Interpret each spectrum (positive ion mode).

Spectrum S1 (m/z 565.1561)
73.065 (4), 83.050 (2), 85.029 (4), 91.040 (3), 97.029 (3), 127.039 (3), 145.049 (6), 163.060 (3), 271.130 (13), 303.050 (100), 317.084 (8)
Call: Tentative composition C26H29O14+. Likely class: Flavonoids. tR 5.0 min.
Peaks: 73.065 C4H9O+; 85.029 C4H5O2+; 145.049 C6H9O4+; 303.050 C15H11O7+

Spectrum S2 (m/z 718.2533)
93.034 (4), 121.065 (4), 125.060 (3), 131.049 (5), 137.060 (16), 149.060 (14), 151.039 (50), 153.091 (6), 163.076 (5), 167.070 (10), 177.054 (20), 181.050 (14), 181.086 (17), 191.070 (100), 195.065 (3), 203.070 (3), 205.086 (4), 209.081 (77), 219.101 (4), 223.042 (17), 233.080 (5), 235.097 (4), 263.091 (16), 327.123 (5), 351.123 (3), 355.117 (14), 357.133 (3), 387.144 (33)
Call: Candidate ion formulas, none certain: C29H45NNaO18+ (score 0.56, explains 100%). Top candidate: [M+Na]+ of C29H45NO18. Assuming C29H45NNaO18+: fragment formulas: 387.144 C21H23O7+, 355.117 C20H19O6+, 327.123 C19H19O5+, 263.091 C14H15O5+, 235.097 C13H15O4+, 233.080 C13H13O4+, 223.042 C5H12NaO8+, 209.081 C11H13O4+, 205.086 C12H13O3+, 191.070 C11H11O3+, 181.086 C10H13O3+, 181.050 C9H9O4+, 177.054 C10H9O3+, 167.070 C9H11O3+, 163.076 C10H11O2+, 153.091 C9H13O2+, 151.039 C8H7O3+, 149.060 C9H9O2+, 137.060 C8H9O2+, 131.049 C9H7O+, 93.034 C6H5O+. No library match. tR 5.0 min.

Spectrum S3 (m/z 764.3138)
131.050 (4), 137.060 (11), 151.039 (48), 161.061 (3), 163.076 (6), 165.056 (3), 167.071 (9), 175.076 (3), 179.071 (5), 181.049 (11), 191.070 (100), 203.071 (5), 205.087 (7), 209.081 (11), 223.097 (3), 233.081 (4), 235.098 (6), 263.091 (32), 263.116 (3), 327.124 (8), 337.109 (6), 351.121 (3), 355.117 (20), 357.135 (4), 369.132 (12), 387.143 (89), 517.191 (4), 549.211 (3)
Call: [M+NH4]+ of C37H46O16; a weak lead is COc1cc(C2OC(c3cc(OC)c(OC(CO)C(O)c4ccc(OC5OC(CO)C(O)C(O)C5O)c(OC)c4)c(OC)c3)C3COCC23)ccc1O or something close to it. Likely class: Lignan glycosides. tR 5.0 min.
Peaks: 131.050 C9H7O+; 137.060 C8H9O2+; 151.039 C8H7O3+; 163.076 C10H11O2+; 167.071 C9H11O3+; 179.071 C10H11O3+; 181.049 C9H9O4+; 191.070 C11H11O3+; 203.071 C12H11O3+; 209.081 C11H13O4+; 235.098 C13H15O4+; 263.091 C14H15O5+; 327.124 C19H19O5+; 337.109 C20H17O5+; 355.117 C20H19O6+; 357.135 C20H21O6+; 387.143 C21H23O7+; 517.191 C23H33O13+

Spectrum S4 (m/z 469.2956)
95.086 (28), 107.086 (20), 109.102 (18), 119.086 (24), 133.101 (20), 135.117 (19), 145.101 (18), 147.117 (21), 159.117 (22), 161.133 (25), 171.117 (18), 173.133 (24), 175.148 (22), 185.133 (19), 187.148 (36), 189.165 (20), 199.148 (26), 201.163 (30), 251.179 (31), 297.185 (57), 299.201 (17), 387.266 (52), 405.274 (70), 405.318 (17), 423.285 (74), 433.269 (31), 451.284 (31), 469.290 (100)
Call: Mass differences fit H2O to 451.284. Low-mass fragments fit 173.133 C13H17+, 171.117 C13H15+, 161.133 C12H17+, 159.117 C12H15+, 147.117 C11H15+, 145.101 C11H13+, 135.117 C10H15+, 133.101 C10H13+, 119.086 C9H11+, 109.102 C8H13+, 107.086 C8H11+, 95.086 C7H11+. No formula scored well. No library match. tR 5.0 min.

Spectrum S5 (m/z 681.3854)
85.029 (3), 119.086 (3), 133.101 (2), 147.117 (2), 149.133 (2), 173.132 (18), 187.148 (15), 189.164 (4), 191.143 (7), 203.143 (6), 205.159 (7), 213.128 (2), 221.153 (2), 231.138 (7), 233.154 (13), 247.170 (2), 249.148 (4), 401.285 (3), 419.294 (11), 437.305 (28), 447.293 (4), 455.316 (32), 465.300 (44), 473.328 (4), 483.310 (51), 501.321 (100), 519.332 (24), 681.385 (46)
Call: [M+H]+ of C36H56O12; a weak lead is CC1(C)CCC2(C(=O)OC3OC(CO)C(O)C(O)C3O)CCC3(C)C(=CC(=O)C4C5(C)CC(O)C(O)C(C)(CO)C5CCC43C)C2C1O or something close to it. tR 5.1 min.
Peaks: 173.132 C13H17+; 187.148 C14H19+; 189.164 C14H21+; 191.143 C13H19O+; 203.143 C14H19O+; 205.159 C14H21O+; 231.138 C15H19O2+; 233.154 C15H21O2+; 437.305 C29H41O3+; 455.316 C29H43O4+; 483.310 C30H43O5+; 501.321 C30H45O6+; 519.332 C30H47O7+; 681.385 C36H57O12+ precursor
Chance of each structure for C36H56O12 [M+H]+: 0.28 CC1(C)CCC2(C(=O)OC3OC(CO)C(O)C(O)C3O)CCC3(C)C(=CC(=O)C4C5(C)CC(O)C(O)C(C)(CO)C5CCC43C)C2C1O; 0.04 Suavissimoside R1, CC1CCC2(C(=O)OC3OC(CO)C(O)C(O)C3O)CCC3(C)C(=CCC4C5(C)CC(O)C(O)C(C)(C(=O)O)C5CCC43C)C2C1(C)O; 0.68 not listed

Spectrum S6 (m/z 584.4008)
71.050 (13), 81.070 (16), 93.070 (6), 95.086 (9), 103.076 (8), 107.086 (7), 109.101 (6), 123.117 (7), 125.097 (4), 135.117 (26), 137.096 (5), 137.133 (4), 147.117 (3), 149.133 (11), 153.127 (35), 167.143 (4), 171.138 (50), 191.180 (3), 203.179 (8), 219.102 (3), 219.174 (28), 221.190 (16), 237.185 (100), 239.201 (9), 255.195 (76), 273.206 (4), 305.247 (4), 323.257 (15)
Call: Candidate ion formulas, none certain: C28H58NO11+ (score 0.62, explains 91%). Top candidate: [M+NH4]+ of C28H54O11. Assuming C28H58NO11+: peaks explained: 273.206 C15H29O4+, 255.195 C15H27O3+, 239.201 C15H27O2+, 237.185 C15H25O2+, 221.190 C15H25O+, 219.174 C15H23O+, 203.179 C15H23+, 171.138 C10H19O2+, 167.143 C11H19O+, 153.127 C10H17O+, 149.133 C11H17+, 137.096 C9H13O+, 135.117 C10H15+, 123.117 C9H15+, 109.101 C8H13+, 107.086 C8H11+, 103.076 C5H11O2+, 95.086 C7H11+, 93.070 C7H9+, 81.070 C6H9+, 71.050 C4H7O+. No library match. tR 5.1 min.

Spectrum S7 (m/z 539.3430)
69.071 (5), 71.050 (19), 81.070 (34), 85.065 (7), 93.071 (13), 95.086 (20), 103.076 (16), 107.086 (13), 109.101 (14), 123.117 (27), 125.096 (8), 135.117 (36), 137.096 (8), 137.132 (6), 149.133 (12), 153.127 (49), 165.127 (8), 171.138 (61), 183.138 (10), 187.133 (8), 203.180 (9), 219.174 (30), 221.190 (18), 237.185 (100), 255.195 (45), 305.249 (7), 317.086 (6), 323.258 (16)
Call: Candidate ion formulas, none certain: C26H51O11+ (score 0.83, explains 92%). Top candidate: [M+H]+ of C26H50O11. Assuming C26H51O11+: fragments: 255.195 C15H27O3+, 237.185 C15H25O2+, 221.190 C15H25O+, 219.174 C15H23O+, 203.180 C15H23+, 187.133 C10H19O3+, 183.138 C11H19O2+, 171.138 C10H19O2+, 165.127 C11H17O+, 153.127 C10H17O+, 149.133 C11H17+, 137.132 C10H17+, 137.096 C9H13O+, 135.117 C10H15+, 125.096 C8H13O+, 123.117 C9H15+, 109.101 C8H13+, 107.086 C8H11+, 103.076 C5H11O2+, 95.086 C7H11+, 93.071 C7H9+, 85.065 C5H9O+, 81.070 C6H9+, 71.050 C4H7O+, 69.071 C5H9+. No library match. tR 5.2 min.

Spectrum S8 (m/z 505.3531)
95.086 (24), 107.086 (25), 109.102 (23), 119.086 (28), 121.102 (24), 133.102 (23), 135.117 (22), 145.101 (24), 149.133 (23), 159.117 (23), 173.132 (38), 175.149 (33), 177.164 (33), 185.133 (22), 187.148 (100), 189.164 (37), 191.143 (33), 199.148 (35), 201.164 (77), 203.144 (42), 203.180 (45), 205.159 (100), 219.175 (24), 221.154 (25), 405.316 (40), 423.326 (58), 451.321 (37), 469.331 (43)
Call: [M+H]+ of C30H48O6; a weak lead is Arjungenin, CC1(C)CCC2(C(=O)O)CCC3(C)C(=CCC4C5(C)CC(O)C(O)C(C)(CO)C5CCC43C)C2C1O or something close to it. Likely class: Prenol lipids. tR 5.1 min.
Peaks: 95.086 C7H11+; 107.086 C8H11+; 109.102 C8H13+; 119.086 C9H11+; 121.102 C9H13+; 133.102 C10H13+; 135.117 C10H15+; 145.101 C11H13+; 149.133 C11H17+; 159.117 C12H15+; 173.132 C13H17+; 175.149 C13H19+; 177.164 C13H21+; 185.133 C14H17+; 187.148 C14H19+; 189.164 C14H21+; 191.143 C13H19O+; 199.148 C15H19+; 201.164 C15H21+; 203.144 C14H19O+; 203.180 C15H23+; 205.159 C14H21O+; 219.175 C15H23O+; 221.154 C14H21O2+; 405.316 C29H41O+; 423.326 C29H43O2+ (CH6O4 lost); 451.321 C30H43O3+ (3 H2O lost); 469.331 C30H45O4+ (2 H2O lost)
Chance of each structure for C30H48O6 [M+H]+: 0.15 Myrianthic acid, CC1CCC2(C(=O)O)CCC3(C)C(=CCC4C5(C)CC(O)C(O)C(C)(CO)C5CCC43C)C2C1(C)O; 0.10 Arjungenin, CC1(C)CCC2(C(=O)O)CCC3(C)C(=CCC4C5(C)CC(O)C(O)C(C)(CO)C5CCC43C)C2C1O; 0.04 1,2,3,19-Tetrahydroxyurs-12-en-28-oic acid, CC1CCC2(C(=O)O)CCC3(C)C(=CCC4C5(C)C(O)C(O)C(O)C(C)(C)C5CCC43C)C2C1(C)O; 0.71 not listed

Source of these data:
Species: Synsepalum dulcificum
Acquired on: Orbitrap Fusion
Setting: botanical garden, adult live plants
Material: leaf
Project: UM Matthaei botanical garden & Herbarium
